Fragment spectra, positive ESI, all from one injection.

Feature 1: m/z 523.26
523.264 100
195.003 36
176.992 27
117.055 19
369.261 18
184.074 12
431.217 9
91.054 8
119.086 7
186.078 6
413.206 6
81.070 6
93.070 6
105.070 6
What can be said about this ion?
By mass alone: 119.086 C9H11+, 117.055 C5H9O3+, 105.070 C8H9+, 93.070 C7H9+, 91.054 C7H7+, 81.070 C6H9+. Commonly read as 91.054 (benzyl or tropylium), though other structures fit. Observed at 9.9 min.

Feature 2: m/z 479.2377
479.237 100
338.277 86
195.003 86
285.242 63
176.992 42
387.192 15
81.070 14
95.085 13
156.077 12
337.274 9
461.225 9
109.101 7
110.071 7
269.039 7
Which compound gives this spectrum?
By mass alone: 156.077 C6H10N3O2+, 110.071 C5H8N3+, 109.101 C8H13+, 95.085 C7H11+, 81.070 C6H9+. Observed at 9.9 min.

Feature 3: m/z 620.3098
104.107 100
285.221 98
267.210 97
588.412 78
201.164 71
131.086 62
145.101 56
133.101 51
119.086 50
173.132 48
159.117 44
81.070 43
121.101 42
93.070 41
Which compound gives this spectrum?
By mass alone: 173.132 C13H17+, 159.117 C12H15+, 131.086 C10H11+, 121.101 C9H13+, 119.086 C9H11+, 104.107 C5H14NO+, 93.070 C7H9+, 81.070 C6H9+. Commonly read as 104.107 (choline), though other structures fit. Observed at 9.9 min.

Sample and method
Source given for the study: environmental samples
Acquired on: Q Exactive
This injection: latitude and longitude as deposited: 34.85 N, 121.60 W; method: C18 reverse phase, positive ESI, Q Exactive; extract: PPL solid-phase extraction, methanol elution; material: seawater dissolved organic matter
Study: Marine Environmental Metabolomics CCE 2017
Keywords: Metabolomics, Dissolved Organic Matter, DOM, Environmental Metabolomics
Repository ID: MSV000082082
